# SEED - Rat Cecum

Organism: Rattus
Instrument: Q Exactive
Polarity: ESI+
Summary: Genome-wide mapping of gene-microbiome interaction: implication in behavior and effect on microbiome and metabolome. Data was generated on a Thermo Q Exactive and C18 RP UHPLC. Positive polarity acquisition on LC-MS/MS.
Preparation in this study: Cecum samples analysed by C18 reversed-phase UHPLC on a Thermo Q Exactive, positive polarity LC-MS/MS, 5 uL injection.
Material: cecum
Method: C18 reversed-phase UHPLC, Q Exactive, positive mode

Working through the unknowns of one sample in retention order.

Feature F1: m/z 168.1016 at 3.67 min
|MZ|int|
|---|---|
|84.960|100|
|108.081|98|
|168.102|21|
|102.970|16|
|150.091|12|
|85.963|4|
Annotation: Ion C9H14NO2+, likely [M+H]+ of C9H13NO2; structure open.

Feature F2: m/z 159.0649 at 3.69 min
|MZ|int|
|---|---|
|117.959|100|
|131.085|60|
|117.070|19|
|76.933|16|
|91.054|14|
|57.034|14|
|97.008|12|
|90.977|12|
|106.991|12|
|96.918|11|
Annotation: Best ion formula, uncertain: C7H11O4+. A better scan would help confirm this.

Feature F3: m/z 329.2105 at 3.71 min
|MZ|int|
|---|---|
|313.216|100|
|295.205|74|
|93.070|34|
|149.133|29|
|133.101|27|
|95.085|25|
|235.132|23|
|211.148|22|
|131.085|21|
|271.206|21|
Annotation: The ion is C21H29O3+.
Chance of each structure for C21H28O3 [M+H]+: CC(C=CC1=C(C)C(C=O)CCC1(C)C)=CC=CC(C)=CC(=O)O (0.06); C=C1OC(=O)C(CCCCCCC=CC#CCC=CCCC)=C1O (0.04); something else (0.90)
Assigned peaks: 235.132 C14H19O3+ loss of C7H10; 211.148 C16H19+; 149.133 C11H17+; 133.101 C10H13+; 131.085 C10H11+; 95.085 C7H11+; 93.070 C7H9+

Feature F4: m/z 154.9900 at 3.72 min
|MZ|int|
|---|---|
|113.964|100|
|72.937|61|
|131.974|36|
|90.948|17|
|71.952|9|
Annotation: Reads as inorganic or metal-containing ion.

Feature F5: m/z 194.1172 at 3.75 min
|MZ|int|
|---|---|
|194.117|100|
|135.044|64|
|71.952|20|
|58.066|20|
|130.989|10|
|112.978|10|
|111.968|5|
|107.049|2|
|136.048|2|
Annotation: Ion C11H16NO2+, likely [M]+ of C11H16NO2; structure open.
Chance of each structure for C11H16NO2 [M]+: (4-carboxyphenyl)methyl-trimethylazanium, C[N+](C)(C)Cc1ccc(C(=O)O)cc1 (0.48); (3-carboxyphenyl)methyl-trimethylazanium, C[N+](C)(C)Cc1cccc(C(=O)O)c1 (0.03); something else (0.49)
Assigned peaks: 194.117 C11H16NO2+ (precursor); 135.044 C8H7O2+ loss of C3H9N; 58.066 C3H8N+

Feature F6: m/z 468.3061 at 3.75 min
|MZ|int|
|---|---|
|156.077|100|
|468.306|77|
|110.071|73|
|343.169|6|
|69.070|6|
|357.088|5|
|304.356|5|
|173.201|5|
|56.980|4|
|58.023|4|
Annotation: Best ion formula, uncertain: C24H42N3O6+. Class: Carboxylic acids and derivatives.
Assigned peaks: 468.306 C24H42N3O6+ (precursor); 173.201 C10H25N2+; 156.077 C6H10N3O2+; 110.071 C5H8N3+; 69.070 C5H9+

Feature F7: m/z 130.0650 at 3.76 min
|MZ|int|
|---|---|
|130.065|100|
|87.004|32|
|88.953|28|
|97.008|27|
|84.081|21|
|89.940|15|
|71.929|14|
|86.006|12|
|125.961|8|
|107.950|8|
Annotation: Best ion formula, uncertain: C9H8N+. This ion alone may not settle the call. Some main peaks are unassigned, so the spectrum may be mixed.

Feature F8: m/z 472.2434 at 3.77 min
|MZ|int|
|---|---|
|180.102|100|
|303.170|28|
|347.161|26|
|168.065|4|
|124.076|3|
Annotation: Candidate ion formulas, none certain: C25H34N3O6+ (81% of fragment height).

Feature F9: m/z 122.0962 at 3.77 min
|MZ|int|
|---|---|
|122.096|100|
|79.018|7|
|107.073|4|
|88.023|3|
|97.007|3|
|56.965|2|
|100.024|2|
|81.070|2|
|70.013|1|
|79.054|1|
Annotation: Ion C8H12N+, likely [M+H]+ of C8H11N; structure open.

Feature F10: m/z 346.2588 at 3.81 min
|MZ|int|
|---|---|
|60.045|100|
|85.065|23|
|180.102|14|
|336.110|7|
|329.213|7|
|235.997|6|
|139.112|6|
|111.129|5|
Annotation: Best ion formula, uncertain: C18H36NO5+. A better scan would help confirm this.
Assigned peaks: 180.102 C10H14NO2+; 139.112 C9H15O+; 85.065 C5H9O+; 60.045 C2H6NO+

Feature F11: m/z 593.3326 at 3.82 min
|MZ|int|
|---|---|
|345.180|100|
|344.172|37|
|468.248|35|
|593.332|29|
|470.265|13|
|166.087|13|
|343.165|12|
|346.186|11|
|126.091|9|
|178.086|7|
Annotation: Tentatively Urobilinogen, CCC1=C(C)C(Cc2[nH]c(Cc3[nH]c(CC4NC(=O)C(C)=C4CC)c(C)c3CCC(=O)O)c(CCC(=O)O)c2C)NC1=O (C33H44N4O6, [M+H]+). Class: Tetrapyrroles and derivatives.
Chance of each structure for C33H44N4O6 [M+H]+: Urobilinogen, CCC1=C(C)C(Cc2[nH]c(Cc3[nH]c(CC4NC(=O)C(C)=C4CC)c(C)c3CCC(=O)O)c(CCC(=O)O)c2C)NC1=O (0.51); something else (0.49)
Assigned peaks: 593.332 C33H45N4O6+ (precursor); 470.265 C26H36N3O5+; 468.248 C26H34N3O5+; 345.180 C19H25N2O4+; 344.172 C19H24N2O4+•; 343.165 C19H23N2O4+; 178.086 C10H12NO2+; 166.087 C9H12NO2+; 126.091 C7H12NO+

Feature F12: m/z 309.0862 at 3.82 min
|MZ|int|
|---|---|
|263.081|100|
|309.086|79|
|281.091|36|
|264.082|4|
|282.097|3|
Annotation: Likely Flazin, O=C(O)c1cc2c([nH]c3ccccc32)c(-c2ccc(CO)o2)n1 (C17H12N2O4, [M+H]+).
Chance of each structure for C17H12N2O4 [M+H]+: Flazin, O=C(O)c1cc2c([nH]c3ccccc32)c(-c2ccc(CO)o2)n1 (0.75); something else (0.25)
Assigned peaks: 309.086 C17H13N2O4+ (precursor); 281.091 C16H13N2O3+ loss of CO; 263.081 C16H11N2O2+ loss of CH2O2

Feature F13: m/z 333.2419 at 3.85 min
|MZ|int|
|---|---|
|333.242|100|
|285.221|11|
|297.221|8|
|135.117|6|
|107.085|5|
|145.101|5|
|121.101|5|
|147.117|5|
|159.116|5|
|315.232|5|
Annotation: Tentatively Alfaxalone, CC(=O)C1CCC2C3CCC4CC(O)CCC4(C)C3C(=O)CC12C or a related isomer (C21H32O3, [M+H]+). Class: Steroids and steroid derivatives.
Chance of each structure for C21H32O3 [M+H]+: Alfaxalone, CC(=O)C1CCC2C3CCC4CC(O)CCC4(C)C3C(=O)CC12C (0.47); CC(=O)C1CCC2C3CCC4CC(O)CCC4(C)C3C3OC3C12C (0.06); something else (0.47)
Assigned peaks: 333.242 C21H33O3+ (precursor); 315.232 C21H31O2+ loss of H2O; 297.221 C21H29O+ loss of 2 H2O; 285.221 C20H29O+ loss of CH4O2; 159.116 C12H15+; 147.117 C11H15+; 145.101 C11H13+; 135.117 C10H15+; 121.101 C9H13+; 107.085 C8H11+

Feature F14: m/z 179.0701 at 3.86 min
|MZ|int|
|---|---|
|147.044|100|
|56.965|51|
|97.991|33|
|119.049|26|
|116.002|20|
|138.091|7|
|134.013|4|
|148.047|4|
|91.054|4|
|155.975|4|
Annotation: Likely Methyl 4-hydroxycinnamate, COC(=O)C=Cc1ccc(O)cc1 (C10H10O3, [M+H]+). Class: Cinnamic acids and derivatives.
Chance of each structure for C10H10O3 [M+H]+: Methyl 4-hydroxycinnamate, COC(=O)C=Cc1ccc(O)cc1 (0.72); something else (0.28)
Assigned peaks: 147.044 C9H7O2+ coumaroyl acylium; 119.049 C8H7O+ from *C=Cc1ccc(O)cc1

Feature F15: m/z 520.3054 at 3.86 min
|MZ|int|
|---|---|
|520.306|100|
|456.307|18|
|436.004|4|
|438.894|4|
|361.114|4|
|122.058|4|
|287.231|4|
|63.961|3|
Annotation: Best ion formula, uncertain: C27H47NNaO5S+. A better scan would help confirm this.
Assigned peaks: 520.306 C27H47NNaO5S+ (precursor); 456.307 C26H43NNaO4+ loss of CH4OS; 122.058 C5H9NNaO+

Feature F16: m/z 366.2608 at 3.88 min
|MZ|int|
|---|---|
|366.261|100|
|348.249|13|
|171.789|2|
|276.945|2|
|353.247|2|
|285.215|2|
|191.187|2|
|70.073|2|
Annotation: Best ion formula, uncertain: C19H37NNaO4+. A better scan would help confirm this.
Assigned peaks: 366.261 C19H37NNaO4+ (precursor); 348.249 C19H35NNaO3+ loss of H2O

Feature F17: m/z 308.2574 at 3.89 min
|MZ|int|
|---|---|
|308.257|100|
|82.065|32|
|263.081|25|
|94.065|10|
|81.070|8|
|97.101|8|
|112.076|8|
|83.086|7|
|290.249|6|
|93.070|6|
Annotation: Best ion formula, uncertain: C19H34NO2+. This ion alone may not settle the call.
Assigned peaks: 308.257 C19H34NO2+ (precursor); 290.249 C19H32NO+ loss of H2O; 112.076 C6H10NO+; 97.101 C7H13+; 94.065 C6H8N+; 93.070 C7H9+; 83.086 C6H11+; 82.065 C5H8N+; 81.070 C6H9+

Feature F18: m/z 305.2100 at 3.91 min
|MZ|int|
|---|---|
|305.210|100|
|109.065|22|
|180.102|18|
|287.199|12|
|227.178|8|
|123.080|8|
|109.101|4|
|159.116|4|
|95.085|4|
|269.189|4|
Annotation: Ion C19H29O3+, likely [M+H]+ of C19H28O3; structure open.
Chance of each structure for C19H28O3 [M+H]+: CC12CCC(=O)C=C1CCC1C2CCC2(C)C1CCC2(O)O (0.07); CC1=CC(=O)CC2C1(C)CCC1CC(CC(=O)O)CCC12C (0.05); CC12CCC3C(CCC4=CC(=O)CCC43C)C1C(O)(O)CC2 (0.03); something else (0.85)
Assigned peaks: 305.210 C19H29O3+ (precursor); 287.199 C19H27O2+ loss of H2O; 269.189 C19H25O+ loss of 2 H2O; 159.116 C12H15+; 123.080 C8H11O+; 109.101 C8H13+; 109.065 C7H9O+; 95.085 C7H11+

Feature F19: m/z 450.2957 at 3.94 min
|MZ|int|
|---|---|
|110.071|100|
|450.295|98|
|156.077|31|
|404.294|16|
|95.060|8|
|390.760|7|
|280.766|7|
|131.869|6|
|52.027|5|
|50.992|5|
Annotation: Ion C24H40N3O5+, likely [M+H]+ of C24H39N3O5; structure open. Class: Carboxylic acids and derivatives.
Assigned peaks: 450.295 C24H40N3O5+ (precursor); 156.077 C6H10N3O2+; 110.071 C5H8N3+; 95.060 C5H7N2+

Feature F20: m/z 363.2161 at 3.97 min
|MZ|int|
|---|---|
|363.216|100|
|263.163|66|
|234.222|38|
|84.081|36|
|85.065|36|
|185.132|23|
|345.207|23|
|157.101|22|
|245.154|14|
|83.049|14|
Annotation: Fragments with one fitting formula: 157.101 C12H13+, 85.065 C5H9O+, 84.081 C5H10N+, 83.049 C5H7O+. Commonly read as 84.081 (lysine or pipecolate immonium), though other structures fit.

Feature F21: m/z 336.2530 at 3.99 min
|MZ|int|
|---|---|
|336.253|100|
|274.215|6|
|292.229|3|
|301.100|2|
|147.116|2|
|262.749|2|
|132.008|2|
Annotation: Ion C20H34NO3+, likely [M+H]+ of C20H33NO3; structure open.

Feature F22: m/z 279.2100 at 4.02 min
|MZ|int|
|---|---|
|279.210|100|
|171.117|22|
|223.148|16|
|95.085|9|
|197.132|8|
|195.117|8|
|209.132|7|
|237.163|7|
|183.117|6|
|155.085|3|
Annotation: Best ion formula, uncertain: C21H27+.
Assigned peaks: 279.210 C21H27+ (precursor); 237.163 C18H21+ loss of C3H6; 223.148 C17H19+ loss of C4H8; 209.132 C16H17+ loss of C5H10; 197.132 C15H17+ loss of C6H10; 195.117 C15H15+ loss of C6H12; 183.117 C14H15+ loss of C7H12; 171.117 C13H15+; 155.085 C12H11+; 95.085 C7H11+

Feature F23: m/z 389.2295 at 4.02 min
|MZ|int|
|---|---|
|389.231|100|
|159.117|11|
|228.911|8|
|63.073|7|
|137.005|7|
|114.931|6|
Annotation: Best ion formula, uncertain: C21H34NaO5+.

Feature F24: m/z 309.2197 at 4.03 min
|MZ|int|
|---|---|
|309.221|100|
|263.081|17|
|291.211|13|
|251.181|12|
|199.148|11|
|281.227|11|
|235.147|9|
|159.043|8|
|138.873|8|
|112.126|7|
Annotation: Best ion formula, uncertain: C22H29O+. A better scan would help confirm this.

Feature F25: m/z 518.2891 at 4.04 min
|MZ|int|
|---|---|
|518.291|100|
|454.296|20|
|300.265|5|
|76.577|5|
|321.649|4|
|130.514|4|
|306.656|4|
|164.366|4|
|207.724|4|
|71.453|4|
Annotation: Best ion formula, uncertain: C27H45NNaO5S+. A better scan would help confirm this.

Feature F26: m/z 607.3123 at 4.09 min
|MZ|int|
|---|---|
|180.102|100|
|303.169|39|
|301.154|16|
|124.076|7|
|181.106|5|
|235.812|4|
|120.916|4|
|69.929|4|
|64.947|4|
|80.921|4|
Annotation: Best ion formula, uncertain: C33H43N4O7+.
Assigned peaks: 303.169 C17H23N2O3+; 301.154 C17H21N2O3+; 180.102 C10H14NO2+; 124.076 C7H10NO+

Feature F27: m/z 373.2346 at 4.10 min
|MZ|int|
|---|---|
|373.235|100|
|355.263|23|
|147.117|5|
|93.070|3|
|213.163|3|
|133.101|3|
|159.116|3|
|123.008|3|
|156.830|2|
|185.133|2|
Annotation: Best ion formula, uncertain: C21H34NaO4+. A better scan would help confirm this.

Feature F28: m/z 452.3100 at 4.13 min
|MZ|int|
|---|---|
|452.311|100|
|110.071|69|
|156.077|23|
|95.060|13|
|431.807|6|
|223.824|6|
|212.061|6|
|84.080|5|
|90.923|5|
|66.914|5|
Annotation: Ion C24H42N3O5+, likely [M+H]+ of C24H41N3O5; structure open. A better scan would help confirm this.
Assigned peaks: 452.311 C24H42N3O5+ (precursor); 156.077 C6H10N3O2+; 110.071 C5H8N3+; 95.060 C5H7N2+; 84.080 C5H10N+

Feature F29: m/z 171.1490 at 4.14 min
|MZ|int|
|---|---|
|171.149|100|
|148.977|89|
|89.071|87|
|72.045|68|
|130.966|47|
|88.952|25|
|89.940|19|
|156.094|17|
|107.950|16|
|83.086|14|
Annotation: Best ion formula, uncertain: C9H19N2O+.

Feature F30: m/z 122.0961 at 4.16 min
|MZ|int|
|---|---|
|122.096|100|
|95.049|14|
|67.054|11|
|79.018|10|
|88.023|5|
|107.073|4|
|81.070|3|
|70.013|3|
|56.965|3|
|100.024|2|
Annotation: Ion C8H12N+, likely [M+H]+ of C8H11N; structure open.

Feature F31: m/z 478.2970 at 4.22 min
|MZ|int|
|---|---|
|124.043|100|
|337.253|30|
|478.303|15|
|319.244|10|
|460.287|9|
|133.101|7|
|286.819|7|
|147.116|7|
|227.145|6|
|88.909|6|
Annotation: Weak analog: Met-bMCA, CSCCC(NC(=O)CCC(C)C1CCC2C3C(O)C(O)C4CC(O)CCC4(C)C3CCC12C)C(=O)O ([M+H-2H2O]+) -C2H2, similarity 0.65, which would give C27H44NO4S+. Fragments with one fitting formula: 133.101 C10H13+.

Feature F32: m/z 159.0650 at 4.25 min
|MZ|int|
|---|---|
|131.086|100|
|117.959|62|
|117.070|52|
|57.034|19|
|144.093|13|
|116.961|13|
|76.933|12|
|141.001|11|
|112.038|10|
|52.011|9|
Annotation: Best ion formula, uncertain: C7H11O4+. A better scan would help confirm this.

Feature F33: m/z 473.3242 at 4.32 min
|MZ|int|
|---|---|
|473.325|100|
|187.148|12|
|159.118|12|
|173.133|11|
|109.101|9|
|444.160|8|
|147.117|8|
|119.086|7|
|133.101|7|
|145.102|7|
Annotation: Best ion formula, uncertain: C29H45O5+. A better scan would help confirm this.
Assigned peaks: 473.325 C29H45O5+ (precursor); 187.148 C14H19+; 173.133 C13H17+; 147.117 C11H15+; 145.102 C11H13+; 133.101 C10H13+; 119.086 C9H11+; 109.101 C8H13+

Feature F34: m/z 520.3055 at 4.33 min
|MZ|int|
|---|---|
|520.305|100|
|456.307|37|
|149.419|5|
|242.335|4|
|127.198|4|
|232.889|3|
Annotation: Best ion formula, uncertain: C27H47NNaO5S+. A better scan would help confirm this.
Assigned peaks: 520.305 C27H47NNaO5S+ (precursor); 456.307 C26H43NNaO4+ loss of CH4OS
